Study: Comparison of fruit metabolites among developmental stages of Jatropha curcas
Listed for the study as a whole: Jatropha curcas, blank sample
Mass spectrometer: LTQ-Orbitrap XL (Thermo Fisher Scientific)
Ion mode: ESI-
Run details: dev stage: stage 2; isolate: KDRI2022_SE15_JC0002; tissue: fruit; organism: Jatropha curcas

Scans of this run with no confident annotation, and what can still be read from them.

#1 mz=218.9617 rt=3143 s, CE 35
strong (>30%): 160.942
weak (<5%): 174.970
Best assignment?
Ion formula C8H5Cl2O3-; adduct and structure open. A better scan would help confirm this. Much of the strong signal is not assigned to this ion.

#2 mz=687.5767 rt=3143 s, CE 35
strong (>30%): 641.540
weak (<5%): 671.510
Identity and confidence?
Reads as inorganic or metal-containing ion. A better scan would help confirm this.

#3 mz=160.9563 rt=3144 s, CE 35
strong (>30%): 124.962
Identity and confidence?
Ion formula probably C6H3Cl2O-. Possibly formed in the source. Much of the strong signal is not assigned to this ion.
